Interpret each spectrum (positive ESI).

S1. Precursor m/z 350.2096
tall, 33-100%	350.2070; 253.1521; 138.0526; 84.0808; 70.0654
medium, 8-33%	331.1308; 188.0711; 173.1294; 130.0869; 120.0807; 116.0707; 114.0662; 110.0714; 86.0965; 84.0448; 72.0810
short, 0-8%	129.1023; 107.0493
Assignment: Small ions: 130.0869 C6H12NO2+, 120.0807 C8H10N+, 116.0707 C5H10NO2+, 107.0493 C7H7O+, 86.0965 C5H12N+, 84.0808 C5H10N+, 84.0448 C4H6NO+, 72.0810 C4H10N+, 70.0654 C4H8N+. Often a marker: 120.0807 (phenylalanine immonium), 86.0965 (leucine or isoleucine immonium), 84.0808 (lysine or pipecolate immonium); isomers are possible. Formula: undetermined. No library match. Observed at 1.7 min.

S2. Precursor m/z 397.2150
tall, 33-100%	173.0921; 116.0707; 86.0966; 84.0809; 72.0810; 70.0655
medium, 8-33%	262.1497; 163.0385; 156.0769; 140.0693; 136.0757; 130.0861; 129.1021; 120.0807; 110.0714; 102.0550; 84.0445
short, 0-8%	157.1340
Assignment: Small ions: 173.0921 C7H13N2O3+, 157.1340 C8H17N2O+, 120.0807 C8H10N+, 116.0707 C5H10NO2+, 102.0550 C4H8NO2+, 86.0966 C5H12N+, 84.0809 C5H10N+, 84.0445 C4H6NO+, 72.0810 C4H10N+, 70.0655 C4H8N+. Often a marker: 120.0807 (phenylalanine immonium), 86.0966 (leucine or isoleucine immonium), 84.0809 (lysine or pipecolate immonium); isomers are possible. Formula: undetermined. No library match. Observed at 2.2 min.

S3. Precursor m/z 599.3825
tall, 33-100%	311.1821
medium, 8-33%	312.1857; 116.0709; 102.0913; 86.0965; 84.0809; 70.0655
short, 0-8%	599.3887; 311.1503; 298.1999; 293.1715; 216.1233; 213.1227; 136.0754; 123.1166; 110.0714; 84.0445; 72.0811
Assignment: Small ions: 123.1166 C9H15+, 116.0709 C5H10NO2+, 86.0965 C5H12N+, 84.0809 C5H10N+, 70.0655 C4H8N+. Often a marker: 70.0655 (proline immonium); isomers are possible. Formula: undetermined. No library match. Observed at 2.2 min.

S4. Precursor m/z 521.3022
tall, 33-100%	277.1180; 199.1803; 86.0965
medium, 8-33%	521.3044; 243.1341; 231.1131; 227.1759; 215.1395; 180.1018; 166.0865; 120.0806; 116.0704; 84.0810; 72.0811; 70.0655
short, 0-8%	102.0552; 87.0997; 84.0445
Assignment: Small ions: 120.0806 C8H10N+, 116.0704 C5H10NO2+, 102.0552 C4H8NO2+, 86.0965 C5H12N+, 84.0810 C5H10N+, 84.0445 C4H6NO+, 72.0811 C4H10N+, 70.0655 C4H8N+. Often a marker: 120.0806 (phenylalanine immonium), 86.0965 (leucine or isoleucine immonium), 70.0655 (proline immonium); isomers are possible. Formula: undetermined. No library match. Observed at 2.8 min.

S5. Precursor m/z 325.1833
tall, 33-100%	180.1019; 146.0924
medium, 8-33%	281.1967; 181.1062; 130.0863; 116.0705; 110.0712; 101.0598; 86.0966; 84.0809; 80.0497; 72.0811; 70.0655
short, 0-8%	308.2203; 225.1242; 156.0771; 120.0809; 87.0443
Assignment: Small ions: 120.0809 C8H10N+, 116.0705 C5H10NO2+, 101.0598 C5H9O2+, 87.0443 C4H7O2+, 86.0966 C5H12N+, 84.0809 C5H10N+, 80.0497 C5H6N+, 72.0811 C4H10N+, 70.0655 C4H8N+. Often a marker: 84.0809 (lysine or pipecolate immonium), 70.0655 (proline immonium); isomers are possible. Formula: undetermined. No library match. Observed at 2.1 min.

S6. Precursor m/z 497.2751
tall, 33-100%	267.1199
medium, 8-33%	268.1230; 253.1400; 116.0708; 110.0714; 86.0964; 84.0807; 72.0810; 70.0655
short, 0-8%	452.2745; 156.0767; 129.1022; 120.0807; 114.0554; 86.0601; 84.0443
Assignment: Small ions: 156.0767 C6H10N3O2+, 120.0807 C8H10N+, 116.0708 C5H10NO2+, 86.0964 C5H12N+, 84.0807 C5H10N+, 72.0810 C4H10N+, 70.0655 C4H8N+. Often a marker: 86.0964 (leucine or isoleucine immonium), 70.0655 (proline immonium); isomers are possible. Formula: undetermined. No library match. Observed at 2.2 min.

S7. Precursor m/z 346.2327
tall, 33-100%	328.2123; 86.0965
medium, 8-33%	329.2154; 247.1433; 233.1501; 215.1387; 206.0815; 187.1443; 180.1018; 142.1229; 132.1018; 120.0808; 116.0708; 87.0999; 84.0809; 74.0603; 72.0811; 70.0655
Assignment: Tentatively Thr-Leu-Ile, CCC(C)C(NC(=O)C(CC(C)C)NC(=O)C(N)C(C)O)C(=O)O or a related isomer (C16H31N3O5, [M+H]+). This scan alone may not settle the call. Observed at 2.3 min.
Assigned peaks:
70.0655: C4H8N+
72.0811: C4H10N+
74.0603: C3H8NO+
84.0809: C5H10N+
86.0965: C5H12N+
116.0708: C5H10NO2+
120.0808: C8H10N+
132.1018: C6H14NO2+
142.1229: C8H16NO+
180.1018: C10H14NO2+
187.1443: C9H19N2O2+
215.1387: C10H19N2O3+
233.1501: C10H21N2O4+
247.1433: C14H19N2O2+

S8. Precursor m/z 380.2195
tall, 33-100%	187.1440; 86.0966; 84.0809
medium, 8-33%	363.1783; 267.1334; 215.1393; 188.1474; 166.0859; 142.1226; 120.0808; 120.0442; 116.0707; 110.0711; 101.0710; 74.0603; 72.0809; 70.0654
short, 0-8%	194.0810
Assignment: Tentatively Thr-Ile-Phe, CCC(C)C(NC(=O)C(N)C(C)O)C(=O)NC(Cc1ccccc1)C(=O)O or a related isomer (C19H29N3O5, [M+H]+). Observed at 2.4 min.
Assigned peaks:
70.0654: C4H8N+
72.0809: C4H10N+
74.0603: C3H8NO+
84.0809: C5H10N+
86.0966: C5H12N+
101.0710: C4H9N2O+
110.0711: C5H8N3+
116.0707: C5H10NO2+
120.0442: C7H6NO+
120.0808: C8H10N+
142.1226: C8H16NO+
166.0859: C9H12NO2+
187.1440: C9H19N2O2+
194.0810: C10H12NO3+
215.1393: C10H19N2O3+
267.1334: C13H19N2O4+
Candidates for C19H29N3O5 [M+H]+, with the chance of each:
0.30 Ile-Thr-Phe, CCC(C)C(N)C(=O)NC(C(=O)NC(Cc1ccccc1)C(=O)O)C(C)O
0.08 Leu-Thr-Phe, CC(C)CC(N)C(=O)NC(C(=O)NC(Cc1ccccc1)C(=O)O)C(C)O
0.03 Thr-Ile-Phe, CCC(C)C(NC(=O)C(N)C(C)O)C(=O)NC(Cc1ccccc1)C(=O)O
0.59 not listed

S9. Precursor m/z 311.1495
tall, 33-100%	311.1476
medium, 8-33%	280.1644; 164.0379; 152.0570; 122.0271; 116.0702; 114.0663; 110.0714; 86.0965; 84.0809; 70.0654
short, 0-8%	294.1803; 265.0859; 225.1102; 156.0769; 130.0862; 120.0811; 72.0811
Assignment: Small ions: 120.0811 C8H10N+, 116.0702 C5H10NO2+, 86.0965 C5H12N+, 84.0809 C5H10N+, 72.0811 C4H10N+, 70.0654 C4H8N+. Often a marker: 120.0811 (phenylalanine immonium), 86.0965 (leucine or isoleucine immonium), 84.0809 (lysine or pipecolate immonium); isomers are possible. Ranked ion formulas (unconfirmed): C17H19N4O2+, score 0.23. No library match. Observed at 2.3 min.

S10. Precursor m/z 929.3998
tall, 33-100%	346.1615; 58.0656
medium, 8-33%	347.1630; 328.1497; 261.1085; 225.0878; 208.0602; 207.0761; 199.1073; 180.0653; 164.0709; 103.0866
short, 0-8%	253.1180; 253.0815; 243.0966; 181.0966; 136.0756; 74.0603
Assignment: Small ions: 103.0866 C4H11N2O+, 58.0656 C3H8N+. Formula: undetermined. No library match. Observed at 1.8 min.

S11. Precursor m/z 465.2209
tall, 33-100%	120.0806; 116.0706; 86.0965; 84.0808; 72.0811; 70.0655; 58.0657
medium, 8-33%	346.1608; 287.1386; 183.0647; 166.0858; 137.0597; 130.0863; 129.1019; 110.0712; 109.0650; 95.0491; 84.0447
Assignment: Small ions: 120.0806 C8H10N+, 116.0706 C5H10NO2+, 109.0650 C7H9O+, 86.0965 C5H12N+, 84.0808 C5H10N+, 84.0447 C4H6NO+, 72.0811 C4H10N+, 70.0655 C4H8N+, 58.0657 C3H8N+. Often a marker: 120.0806 (phenylalanine immonium), 86.0965 (leucine or isoleucine immonium), 84.0808 (lysine or pipecolate immonium); isomers are possible. Formula: undetermined. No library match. Observed at 2.1 min.

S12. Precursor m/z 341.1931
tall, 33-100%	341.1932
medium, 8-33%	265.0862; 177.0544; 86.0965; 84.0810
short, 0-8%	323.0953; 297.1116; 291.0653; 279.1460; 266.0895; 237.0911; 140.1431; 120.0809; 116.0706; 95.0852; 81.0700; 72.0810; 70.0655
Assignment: Small ions: 140.1431 C9H18N+, 120.0809 C8H10N+, 116.0706 C5H10NO2+, 95.0852 C7H11+, 86.0965 C5H12N+, 84.0810 C5H10N+, 81.0700 C6H9+, 72.0810 C4H10N+, 70.0655 C4H8N+. Often a marker: 120.0809 (phenylalanine immonium), 86.0965 (leucine or isoleucine immonium), 84.0810 (lysine or pipecolate immonium); isomers are possible. Formula: undetermined. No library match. Observed at 2.6 min.

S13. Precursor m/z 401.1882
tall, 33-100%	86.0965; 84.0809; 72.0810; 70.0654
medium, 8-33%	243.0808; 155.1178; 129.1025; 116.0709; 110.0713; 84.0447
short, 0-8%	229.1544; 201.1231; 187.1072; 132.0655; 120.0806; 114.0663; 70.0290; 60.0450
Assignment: Small ions: 132.0655 C5H10NO3+, 129.1025 C6H13N2O+, 120.0806 C8H10N+, 116.0709 C5H10NO2+, 86.0965 C5H12N+, 84.0809 C5H10N+, 84.0447 C4H6NO+, 72.0810 C4H10N+, 70.0654 C4H8N+, 70.0290 C3H4NO+, 60.0450 C2H6NO+. Often a marker: 86.0965 (leucine or isoleucine immonium), 84.0809 (lysine or pipecolate immonium), 84.0447 (glutamate or glutamine fragment); isomers are possible. Formula: undetermined. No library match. Observed at 1.5 min.

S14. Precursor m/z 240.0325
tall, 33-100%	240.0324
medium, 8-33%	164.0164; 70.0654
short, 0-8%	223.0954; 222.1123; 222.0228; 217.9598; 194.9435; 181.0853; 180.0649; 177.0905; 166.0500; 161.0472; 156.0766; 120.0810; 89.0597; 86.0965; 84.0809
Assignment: Ion formula probably C10H10NO4S+. Observed at 1.6 min.

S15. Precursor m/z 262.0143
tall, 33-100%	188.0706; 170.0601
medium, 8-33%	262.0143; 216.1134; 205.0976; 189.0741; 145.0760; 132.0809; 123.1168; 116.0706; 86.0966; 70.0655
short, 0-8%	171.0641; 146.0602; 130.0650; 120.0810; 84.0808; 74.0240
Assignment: Small ions: 74.0240 C2H4NO2+. Formula: undetermined. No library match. Observed at 1.6 min.

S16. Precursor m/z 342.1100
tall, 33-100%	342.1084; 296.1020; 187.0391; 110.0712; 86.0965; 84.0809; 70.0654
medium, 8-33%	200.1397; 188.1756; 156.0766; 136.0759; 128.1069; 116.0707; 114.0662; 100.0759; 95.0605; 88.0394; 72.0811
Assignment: C17H16N3O5+; most likely C17H15N3O5 as [M+H]+. No structure assigned. Observed at 1.5 min.
Assigned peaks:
70.0654: C4H8N+
84.0809: C5H10N+
88.0394: C3H6NO2+
95.0605: C5H7N2+
100.0759: C5H10NO+
110.0712: C5H8N3+
114.0662: C4H8N3O+
116.0707: C5H10NO2+
136.0759: C8H10NO+
156.0766: C6H10N3O2+
187.0391: C11H7O3+
296.1020: C16H14N3O3+
342.1084: precursor

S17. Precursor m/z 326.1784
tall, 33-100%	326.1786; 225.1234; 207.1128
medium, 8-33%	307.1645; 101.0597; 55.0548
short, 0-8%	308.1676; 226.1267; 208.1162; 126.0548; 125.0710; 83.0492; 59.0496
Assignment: Small ions: 59.0496 C3H7O+, 55.0548 C4H7+. Formula: undetermined. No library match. Observed at 2.0 min.

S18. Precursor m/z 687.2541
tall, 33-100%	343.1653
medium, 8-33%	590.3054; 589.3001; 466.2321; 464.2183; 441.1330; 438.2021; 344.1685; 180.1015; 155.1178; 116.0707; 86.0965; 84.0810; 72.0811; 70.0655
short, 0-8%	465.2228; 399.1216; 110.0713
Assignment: Small ions: 116.0707 C5H10NO2+, 86.0965 C5H12N+, 84.0810 C5H10N+, 72.0811 C4H10N+, 70.0655 C4H8N+. Often a marker: 86.0965 (leucine or isoleucine immonium), 70.0655 (proline immonium); isomers are possible. Formula: undetermined. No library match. Observed at 2.7 min.

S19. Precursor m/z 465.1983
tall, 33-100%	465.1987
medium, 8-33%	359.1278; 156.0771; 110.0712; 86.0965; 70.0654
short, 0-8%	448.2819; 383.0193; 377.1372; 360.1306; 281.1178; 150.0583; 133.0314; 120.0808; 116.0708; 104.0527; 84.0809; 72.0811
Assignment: Ion formula probably C24H30N2NaO6+. This ion alone may not settle the call. Observed at 2.7 min.
Assigned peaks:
70.0654: C4H8N+
72.0811: C4H10N+
84.0809: C5H10N+
86.0965: C5H12N+
116.0708: C5H10NO2+
120.0808: C8H10N+
281.1178: C18H17O3+
359.1278: C23H19O4+
465.1987: precursor

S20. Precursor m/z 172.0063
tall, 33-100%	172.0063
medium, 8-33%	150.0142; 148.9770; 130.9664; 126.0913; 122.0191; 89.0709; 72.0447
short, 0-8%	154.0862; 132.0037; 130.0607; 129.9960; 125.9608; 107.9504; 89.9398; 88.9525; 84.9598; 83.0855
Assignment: Mass differences fit C2H2O to 129.9960. Formula: undetermined. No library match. Observed at 1.5 min.

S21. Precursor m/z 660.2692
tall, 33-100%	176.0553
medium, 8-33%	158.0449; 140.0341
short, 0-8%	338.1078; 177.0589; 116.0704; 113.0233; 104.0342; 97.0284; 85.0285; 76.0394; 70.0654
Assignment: Ion formula probably C26H46NO18+. Class: Organooxygen compounds. Observed at 2.0 min.
Assigned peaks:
85.0285: C4H5O2+
104.0342: C3H6NO3+
140.0341: C6H6NO3+
158.0449: C6H8NO4+
176.0553: C6H10NO5+
338.1078: C12H20NO10+

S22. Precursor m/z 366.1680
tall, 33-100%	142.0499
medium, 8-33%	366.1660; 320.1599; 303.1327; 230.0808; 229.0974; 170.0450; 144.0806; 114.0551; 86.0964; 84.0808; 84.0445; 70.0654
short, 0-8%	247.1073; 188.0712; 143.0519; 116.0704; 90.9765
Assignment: Ion formula probably C17H24N3O6+. Observed at 1.3 min.
Assigned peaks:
70.0654: C4H8N+
84.0445: C4H6NO+
84.0808: C5H10N+
86.0964: C5H12N+
114.0551: C5H8NO2+
142.0499: C6H8NO3+
144.0806: C10H10N+
170.0450: C7H8NO4+
229.0974: C13H13N2O2+
230.0808: C13H12NO3+
247.1073: C13H15N2O3+
303.1327: C16H19N2O4+
320.1599: C16H22N3O4+
366.1660: precursor

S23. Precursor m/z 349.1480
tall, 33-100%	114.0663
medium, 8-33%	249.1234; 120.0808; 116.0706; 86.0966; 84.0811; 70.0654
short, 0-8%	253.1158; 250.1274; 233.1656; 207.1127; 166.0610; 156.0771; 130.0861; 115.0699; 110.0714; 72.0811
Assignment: Small ions: 120.0808 C8H10N+, 116.0706 C5H10NO2+, 86.0966 C5H12N+, 84.0811 C5H10N+, 72.0811 C4H10N+, 70.0654 C4H8N+. Formula: undetermined. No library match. Observed at 2.1 min.

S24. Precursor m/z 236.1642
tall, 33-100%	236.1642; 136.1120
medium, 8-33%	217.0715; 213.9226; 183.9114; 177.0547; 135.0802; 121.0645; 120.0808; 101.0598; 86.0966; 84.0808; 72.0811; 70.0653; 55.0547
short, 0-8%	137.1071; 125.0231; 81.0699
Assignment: C14H22NO2+; most likely C14H21NO2 as [M+H]+. No structure assigned. Observed at 1.7 min.
Assigned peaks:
55.0547: C4H7+
70.0653: C4H8N+
72.0811: C4H10N+
81.0699: C6H9+
84.0808: C5H10N+
86.0966: C5H12N+
101.0598: C5H9O2+
120.0808: C8H10N+
121.0645: C8H9O+
135.0802: C9H11O+
136.1120: C9H14N+
236.1642: precursor

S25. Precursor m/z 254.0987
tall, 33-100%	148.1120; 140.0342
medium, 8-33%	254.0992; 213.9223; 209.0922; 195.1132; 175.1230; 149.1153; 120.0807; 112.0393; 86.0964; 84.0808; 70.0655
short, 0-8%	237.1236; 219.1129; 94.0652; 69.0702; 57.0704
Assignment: Small ions: 112.0393 C5H6NO2+, 94.0652 C6H8N+, 86.0964 C5H12N+, 84.0808 C5H10N+, 70.0655 C4H8N+, 69.0702 C5H9+, 57.0704 C4H9+. Often a marker: 84.0808 (lysine or pipecolate immonium), 70.0655 (proline immonium); isomers are possible. Formula: undetermined. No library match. Observed at 0.8 min.

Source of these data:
Source: Mus musculus
Instrument: Q Exactive
Preparation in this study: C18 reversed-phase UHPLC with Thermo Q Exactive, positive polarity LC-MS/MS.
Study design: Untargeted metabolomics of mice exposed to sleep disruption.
Strain: C57BL/6N
Treatment: sleep disruption (group not specified)
Method: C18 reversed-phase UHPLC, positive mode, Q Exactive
Study: ONR MouseStudy
